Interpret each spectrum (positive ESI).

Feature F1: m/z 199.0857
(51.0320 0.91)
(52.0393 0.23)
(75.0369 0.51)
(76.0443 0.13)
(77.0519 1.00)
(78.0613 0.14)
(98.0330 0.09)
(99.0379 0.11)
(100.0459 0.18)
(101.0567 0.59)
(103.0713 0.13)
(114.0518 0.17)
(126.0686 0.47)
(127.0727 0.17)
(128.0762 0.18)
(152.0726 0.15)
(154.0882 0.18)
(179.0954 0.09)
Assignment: Composition C12H11N2O+; not identified further. A better scan would help confirm this. Much of the strong signal is not assigned to this ion. It comes off at 1.1 min.

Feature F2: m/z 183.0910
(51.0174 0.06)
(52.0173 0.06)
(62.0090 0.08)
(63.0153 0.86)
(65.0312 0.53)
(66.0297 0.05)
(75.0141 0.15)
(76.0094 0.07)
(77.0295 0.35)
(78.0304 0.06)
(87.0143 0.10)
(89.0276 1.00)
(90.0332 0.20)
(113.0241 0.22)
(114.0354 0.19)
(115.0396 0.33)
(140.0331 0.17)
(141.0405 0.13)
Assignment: Ion formula probably C12H11N2+. A better scan would help confirm this. Much of the strong signal is not assigned to this ion. It comes off at 1.2 min.

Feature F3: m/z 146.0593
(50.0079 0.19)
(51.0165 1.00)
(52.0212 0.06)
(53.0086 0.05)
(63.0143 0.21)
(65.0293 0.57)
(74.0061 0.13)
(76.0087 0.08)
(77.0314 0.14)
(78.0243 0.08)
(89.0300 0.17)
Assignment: Composition C9H8NO+; not identified further. Much of the strong signal is not assigned to this ion. It comes off at 1.1 min.

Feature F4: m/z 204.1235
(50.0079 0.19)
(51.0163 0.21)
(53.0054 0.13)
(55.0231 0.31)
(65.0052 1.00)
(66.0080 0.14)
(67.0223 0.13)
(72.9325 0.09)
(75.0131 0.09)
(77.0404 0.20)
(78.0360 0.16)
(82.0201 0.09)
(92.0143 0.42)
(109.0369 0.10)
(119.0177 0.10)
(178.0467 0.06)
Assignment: Ion formula probably C10H14N5+. A better scan would help confirm this. Much of the strong signal is not assigned to this ion. It comes off at 1.2 min.

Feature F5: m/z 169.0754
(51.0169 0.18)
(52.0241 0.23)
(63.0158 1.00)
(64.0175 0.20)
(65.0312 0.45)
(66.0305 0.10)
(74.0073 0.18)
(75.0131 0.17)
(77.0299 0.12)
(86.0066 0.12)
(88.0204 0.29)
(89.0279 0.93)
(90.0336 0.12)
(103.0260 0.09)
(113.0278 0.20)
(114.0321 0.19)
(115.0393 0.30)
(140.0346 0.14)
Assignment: Composition C11H9N2+; not identified further. A better scan would help confirm this. Much of the strong signal is not assigned to this ion. It comes off at 1.1 min.

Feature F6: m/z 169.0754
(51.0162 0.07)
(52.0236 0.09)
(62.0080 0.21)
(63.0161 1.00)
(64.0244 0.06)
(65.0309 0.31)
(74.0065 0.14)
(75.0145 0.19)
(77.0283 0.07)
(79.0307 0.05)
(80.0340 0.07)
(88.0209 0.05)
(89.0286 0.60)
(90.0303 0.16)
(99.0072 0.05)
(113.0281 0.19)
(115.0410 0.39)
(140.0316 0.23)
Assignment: Composition C11H9N2+; not identified further. A better scan would help confirm this. Much of the strong signal is not assigned to this ion. It comes off at 1.1 min.

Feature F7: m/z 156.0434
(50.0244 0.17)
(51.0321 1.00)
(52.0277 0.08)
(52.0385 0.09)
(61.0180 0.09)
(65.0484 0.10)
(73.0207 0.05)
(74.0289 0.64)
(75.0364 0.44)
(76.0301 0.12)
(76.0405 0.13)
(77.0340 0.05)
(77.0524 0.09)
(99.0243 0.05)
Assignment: Ion formula probably C10H6NO+. This ion alone may not settle the call. Much of the strong signal is not assigned to this ion. It comes off at 1.1 min.

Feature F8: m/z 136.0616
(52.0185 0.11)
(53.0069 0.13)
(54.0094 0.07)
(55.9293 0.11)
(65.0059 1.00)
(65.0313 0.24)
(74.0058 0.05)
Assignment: Ion formula probably C5H6N5+. A better scan would help confirm this. Much of the strong signal is not assigned to this ion. It comes off at 1.2 min.

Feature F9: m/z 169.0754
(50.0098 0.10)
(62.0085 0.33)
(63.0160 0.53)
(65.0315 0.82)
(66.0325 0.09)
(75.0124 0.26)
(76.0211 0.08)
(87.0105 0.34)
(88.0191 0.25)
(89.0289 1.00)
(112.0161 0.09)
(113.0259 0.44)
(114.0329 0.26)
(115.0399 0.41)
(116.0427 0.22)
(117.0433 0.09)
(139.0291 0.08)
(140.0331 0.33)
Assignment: Composition C11H9N2+; not identified further. A better scan would help confirm this. Much of the strong signal is not assigned to this ion. It comes off at 1.1 min.

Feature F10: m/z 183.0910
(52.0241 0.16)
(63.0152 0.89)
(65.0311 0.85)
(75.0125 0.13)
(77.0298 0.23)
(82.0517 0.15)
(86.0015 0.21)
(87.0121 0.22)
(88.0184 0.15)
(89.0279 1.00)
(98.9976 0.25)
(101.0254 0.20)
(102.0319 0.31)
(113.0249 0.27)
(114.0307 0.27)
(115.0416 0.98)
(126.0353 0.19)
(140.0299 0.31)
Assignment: Ion formula probably C12H11N2+. A better scan would help confirm this. Much of the strong signal is not assigned to this ion. It comes off at 1.2 min.

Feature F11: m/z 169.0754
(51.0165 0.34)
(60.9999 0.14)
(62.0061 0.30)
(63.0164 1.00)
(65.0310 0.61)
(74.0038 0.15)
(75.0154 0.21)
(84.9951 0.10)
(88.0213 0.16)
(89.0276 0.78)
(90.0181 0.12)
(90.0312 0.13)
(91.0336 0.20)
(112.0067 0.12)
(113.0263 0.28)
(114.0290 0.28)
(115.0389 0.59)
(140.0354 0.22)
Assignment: Composition C11H9N2+; not identified further. A better scan would help confirm this. Much of the strong signal is not assigned to this ion. It comes off at 1.1 min.

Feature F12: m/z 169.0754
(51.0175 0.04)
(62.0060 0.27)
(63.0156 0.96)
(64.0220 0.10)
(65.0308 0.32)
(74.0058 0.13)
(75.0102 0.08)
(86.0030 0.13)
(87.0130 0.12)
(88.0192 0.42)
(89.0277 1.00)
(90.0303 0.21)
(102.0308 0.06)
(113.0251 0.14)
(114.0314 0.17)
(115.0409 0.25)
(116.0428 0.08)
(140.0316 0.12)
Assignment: Composition C11H9N2+; not identified further. A better scan would help confirm this. Much of the strong signal is not assigned to this ion. It comes off at 1.1 min.

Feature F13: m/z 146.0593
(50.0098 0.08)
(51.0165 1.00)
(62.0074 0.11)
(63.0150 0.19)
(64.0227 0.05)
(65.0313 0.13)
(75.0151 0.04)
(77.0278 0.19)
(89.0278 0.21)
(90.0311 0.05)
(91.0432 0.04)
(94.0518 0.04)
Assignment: Composition C9H8NO+; not identified further. Much of the strong signal is not assigned to this ion. It comes off at 1.1 min.

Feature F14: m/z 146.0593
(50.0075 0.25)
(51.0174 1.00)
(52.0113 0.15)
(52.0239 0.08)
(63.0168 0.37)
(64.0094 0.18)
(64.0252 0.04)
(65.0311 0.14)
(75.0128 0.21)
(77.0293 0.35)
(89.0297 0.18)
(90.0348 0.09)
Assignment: Composition C9H8NO+; not identified further. Much of the strong signal is not assigned to this ion. It comes off at 1.1 min.

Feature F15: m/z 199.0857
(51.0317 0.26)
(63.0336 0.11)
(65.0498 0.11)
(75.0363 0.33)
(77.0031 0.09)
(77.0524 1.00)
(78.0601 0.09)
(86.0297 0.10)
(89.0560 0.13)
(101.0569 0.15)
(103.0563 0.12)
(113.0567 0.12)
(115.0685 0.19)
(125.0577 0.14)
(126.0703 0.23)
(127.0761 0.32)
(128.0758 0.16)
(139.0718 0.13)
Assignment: Composition C12H11N2O+; not identified further. A better scan would help confirm this. Much of the strong signal is not assigned to this ion. It comes off at 1.1 min.

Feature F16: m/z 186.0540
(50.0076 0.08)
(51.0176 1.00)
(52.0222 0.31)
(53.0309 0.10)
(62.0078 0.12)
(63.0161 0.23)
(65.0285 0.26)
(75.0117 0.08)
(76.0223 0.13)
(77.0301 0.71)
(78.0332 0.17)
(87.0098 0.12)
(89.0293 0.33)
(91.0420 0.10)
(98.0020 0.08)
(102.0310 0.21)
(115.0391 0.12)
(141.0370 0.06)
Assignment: Ion formula probably C11H8NO2+. This ion alone may not settle the call. Much of the strong signal is not assigned to this ion. It comes off at 1.1 min.

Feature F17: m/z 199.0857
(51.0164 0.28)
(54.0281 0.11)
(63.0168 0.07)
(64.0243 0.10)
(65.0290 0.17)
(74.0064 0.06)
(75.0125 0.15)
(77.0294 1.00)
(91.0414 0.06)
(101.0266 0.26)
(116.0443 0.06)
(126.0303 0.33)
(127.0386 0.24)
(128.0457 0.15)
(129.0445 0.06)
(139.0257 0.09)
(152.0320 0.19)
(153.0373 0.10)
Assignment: Composition C12H11N2O+; not identified further. A better scan would help confirm this. Much of the strong signal is not assigned to this ion. It comes off at 1.1 min.

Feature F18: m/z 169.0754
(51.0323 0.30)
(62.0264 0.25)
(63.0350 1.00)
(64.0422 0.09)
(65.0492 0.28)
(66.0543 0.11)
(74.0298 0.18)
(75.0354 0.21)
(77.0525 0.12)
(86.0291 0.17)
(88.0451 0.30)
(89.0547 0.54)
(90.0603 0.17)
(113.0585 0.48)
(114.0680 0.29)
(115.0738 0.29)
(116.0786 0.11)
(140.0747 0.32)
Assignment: Composition C11H9N2+; not identified further. A better scan would help confirm this. Much of the strong signal is not assigned to this ion. It comes off at 1.1 min.

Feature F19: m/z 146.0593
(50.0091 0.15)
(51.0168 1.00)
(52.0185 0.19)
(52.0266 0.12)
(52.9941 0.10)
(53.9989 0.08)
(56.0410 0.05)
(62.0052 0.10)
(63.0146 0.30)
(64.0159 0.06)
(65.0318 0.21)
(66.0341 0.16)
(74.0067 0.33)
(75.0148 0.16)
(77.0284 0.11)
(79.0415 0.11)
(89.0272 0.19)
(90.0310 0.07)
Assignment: Composition C9H8NO+; not identified further. Much of the strong signal is not assigned to this ion. It comes off at 1.1 min.

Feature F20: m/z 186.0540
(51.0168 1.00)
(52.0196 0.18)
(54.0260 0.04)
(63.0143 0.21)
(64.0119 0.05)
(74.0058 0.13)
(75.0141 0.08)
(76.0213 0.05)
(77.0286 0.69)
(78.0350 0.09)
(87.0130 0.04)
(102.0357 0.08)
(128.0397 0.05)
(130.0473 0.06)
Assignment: Ion formula probably C11H8NO2+. This ion alone may not settle the call. Much of the strong signal is not assigned to this ion. It comes off at 1.1 min.

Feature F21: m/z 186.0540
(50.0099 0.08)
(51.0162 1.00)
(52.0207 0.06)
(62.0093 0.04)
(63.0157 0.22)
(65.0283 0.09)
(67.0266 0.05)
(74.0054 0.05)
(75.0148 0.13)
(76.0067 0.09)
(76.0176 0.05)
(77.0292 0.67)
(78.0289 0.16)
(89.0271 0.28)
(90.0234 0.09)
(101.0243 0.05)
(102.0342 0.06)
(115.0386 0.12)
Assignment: Ion formula probably C11H8NO2+. This ion alone may not settle the call. Much of the strong signal is not assigned to this ion. It comes off at 1.1 min.

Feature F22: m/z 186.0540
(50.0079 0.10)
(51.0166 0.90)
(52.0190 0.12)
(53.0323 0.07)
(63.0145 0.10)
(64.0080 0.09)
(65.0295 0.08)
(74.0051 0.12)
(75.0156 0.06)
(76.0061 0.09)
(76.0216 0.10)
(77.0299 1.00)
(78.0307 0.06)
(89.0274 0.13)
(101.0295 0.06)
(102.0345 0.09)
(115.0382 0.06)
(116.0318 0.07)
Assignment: Ion formula probably C11H8NO2+. This ion alone may not settle the call. Much of the strong signal is not assigned to this ion. It comes off at 1.1 min.

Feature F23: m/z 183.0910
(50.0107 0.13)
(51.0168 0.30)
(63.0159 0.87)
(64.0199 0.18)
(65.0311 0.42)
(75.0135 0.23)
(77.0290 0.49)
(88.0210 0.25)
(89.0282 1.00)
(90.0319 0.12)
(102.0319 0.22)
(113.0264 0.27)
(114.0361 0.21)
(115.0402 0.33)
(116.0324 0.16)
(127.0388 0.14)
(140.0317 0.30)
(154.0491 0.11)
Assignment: Ion formula probably C12H11N2+. A better scan would help confirm this. Much of the strong signal is not assigned to this ion. It comes off at 1.2 min.

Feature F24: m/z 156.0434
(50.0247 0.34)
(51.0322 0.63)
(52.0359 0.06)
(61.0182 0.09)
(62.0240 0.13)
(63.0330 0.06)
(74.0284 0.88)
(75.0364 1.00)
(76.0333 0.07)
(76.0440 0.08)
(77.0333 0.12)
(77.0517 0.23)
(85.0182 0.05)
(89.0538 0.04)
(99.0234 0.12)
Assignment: Ion formula probably C10H6NO+. This ion alone may not settle the call. Much of the strong signal is not assigned to this ion. It comes off at 1.1 min.

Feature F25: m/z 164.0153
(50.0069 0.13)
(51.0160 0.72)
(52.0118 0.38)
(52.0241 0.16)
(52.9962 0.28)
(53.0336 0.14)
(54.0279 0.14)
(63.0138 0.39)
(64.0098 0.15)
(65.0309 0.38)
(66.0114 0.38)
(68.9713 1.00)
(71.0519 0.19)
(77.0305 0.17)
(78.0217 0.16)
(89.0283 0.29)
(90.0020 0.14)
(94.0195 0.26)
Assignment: Ion formula probably C8H6NOS+. This ion alone may not settle the call. Much of the strong signal is not assigned to this ion. It comes off at 1.2 min.

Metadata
Sample origin: Antarctic bacteria
Instrument: Agilent QTOF
Medium: M2
Study: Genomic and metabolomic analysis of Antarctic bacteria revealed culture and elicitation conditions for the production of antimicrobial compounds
Tags: Metabolome, Antarctic, Bacteria
Repository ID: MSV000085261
